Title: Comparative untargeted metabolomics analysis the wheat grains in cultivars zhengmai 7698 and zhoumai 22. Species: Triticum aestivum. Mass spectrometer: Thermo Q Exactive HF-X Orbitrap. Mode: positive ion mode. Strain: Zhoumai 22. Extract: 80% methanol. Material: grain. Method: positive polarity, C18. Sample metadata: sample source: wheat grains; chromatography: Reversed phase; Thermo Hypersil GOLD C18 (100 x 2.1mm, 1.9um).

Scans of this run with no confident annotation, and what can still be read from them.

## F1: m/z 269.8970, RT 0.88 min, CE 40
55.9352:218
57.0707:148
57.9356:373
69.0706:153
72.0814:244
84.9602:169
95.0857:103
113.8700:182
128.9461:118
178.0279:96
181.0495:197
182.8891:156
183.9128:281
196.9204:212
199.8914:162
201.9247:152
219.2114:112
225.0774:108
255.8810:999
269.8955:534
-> Likely inorganic or metal-containing ion. (p = 0.80) The spectrum may be mixed.

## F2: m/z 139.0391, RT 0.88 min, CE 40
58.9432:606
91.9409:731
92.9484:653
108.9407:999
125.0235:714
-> Ion formula probably C7H7O3+. A better scan would help confirm this. Much of the strong signal is not assigned to this ion. The spectrum may be mixed.

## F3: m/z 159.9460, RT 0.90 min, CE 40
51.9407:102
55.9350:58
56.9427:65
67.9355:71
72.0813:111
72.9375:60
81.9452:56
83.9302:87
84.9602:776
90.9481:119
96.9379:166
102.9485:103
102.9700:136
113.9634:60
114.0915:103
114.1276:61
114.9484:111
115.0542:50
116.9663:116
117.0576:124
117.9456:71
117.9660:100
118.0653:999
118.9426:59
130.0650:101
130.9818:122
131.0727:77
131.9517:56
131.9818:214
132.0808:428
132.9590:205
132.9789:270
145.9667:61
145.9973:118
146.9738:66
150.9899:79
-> Likely inorganic or metal-containing ion. (p = 0.80) The spectrum may be mixed.

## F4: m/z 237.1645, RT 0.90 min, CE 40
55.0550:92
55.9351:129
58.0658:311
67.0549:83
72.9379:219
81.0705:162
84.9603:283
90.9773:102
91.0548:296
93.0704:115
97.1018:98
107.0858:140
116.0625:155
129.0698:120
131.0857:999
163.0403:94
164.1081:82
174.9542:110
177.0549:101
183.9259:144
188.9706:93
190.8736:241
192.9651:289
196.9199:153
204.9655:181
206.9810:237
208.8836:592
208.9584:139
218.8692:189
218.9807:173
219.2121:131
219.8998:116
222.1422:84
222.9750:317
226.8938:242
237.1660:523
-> Ion formula probably C18H21+. This spectrum alone may not be enough to confirm it. The spectrum may be mixed.

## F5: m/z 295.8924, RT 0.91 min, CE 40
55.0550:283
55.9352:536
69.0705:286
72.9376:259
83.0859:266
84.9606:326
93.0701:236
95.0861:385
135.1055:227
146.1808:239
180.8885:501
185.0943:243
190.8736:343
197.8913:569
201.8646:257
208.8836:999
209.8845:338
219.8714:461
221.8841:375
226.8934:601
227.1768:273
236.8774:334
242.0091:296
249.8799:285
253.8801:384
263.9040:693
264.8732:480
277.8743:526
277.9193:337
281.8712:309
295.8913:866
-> Likely inorganic or metal-containing ion. (p = 0.80) The spectrum may be mixed.

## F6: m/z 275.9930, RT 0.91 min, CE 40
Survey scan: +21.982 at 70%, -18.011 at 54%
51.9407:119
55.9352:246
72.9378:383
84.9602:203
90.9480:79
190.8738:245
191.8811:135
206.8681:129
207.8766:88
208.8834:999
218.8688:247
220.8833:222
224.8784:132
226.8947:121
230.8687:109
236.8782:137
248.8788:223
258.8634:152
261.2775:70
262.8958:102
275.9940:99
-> Likely inorganic or metal-containing ion. (p = 0.80)

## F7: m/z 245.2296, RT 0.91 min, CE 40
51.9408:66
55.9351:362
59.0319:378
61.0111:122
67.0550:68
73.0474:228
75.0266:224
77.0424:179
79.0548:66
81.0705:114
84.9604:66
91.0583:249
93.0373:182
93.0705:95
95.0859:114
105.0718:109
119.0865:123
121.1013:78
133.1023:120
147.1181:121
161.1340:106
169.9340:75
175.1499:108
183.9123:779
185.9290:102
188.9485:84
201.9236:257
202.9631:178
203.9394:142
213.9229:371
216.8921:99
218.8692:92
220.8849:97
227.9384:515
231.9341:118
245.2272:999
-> No annotation. The spectrum may be mixed.

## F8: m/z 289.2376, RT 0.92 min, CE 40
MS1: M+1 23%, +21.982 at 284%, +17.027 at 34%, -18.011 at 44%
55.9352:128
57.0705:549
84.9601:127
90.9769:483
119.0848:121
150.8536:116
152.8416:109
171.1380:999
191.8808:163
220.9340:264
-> C16H33O4+; most likely C16H32O4 as [M+H]+. No structure assigned. Likely class: Fatty Acyls. (p = 0.76).
Assigned peaks: 171.1380: C10H19O2+ (loss of C6H14O2); 57.0705: C4H9+
Possible structures for C16H32O4 [M+H]+ (probability): 19% 2-(2-butoxyethoxy)ethyl 2-ethylhexanoate, CCCCOCCOCCOC(=O)C(CC)CCCC; 10% 2-(2-butoxyethoxy)ethyl octanoate, CCCCCCCC(=O)OCCOCCOCCCC; 71% none of these
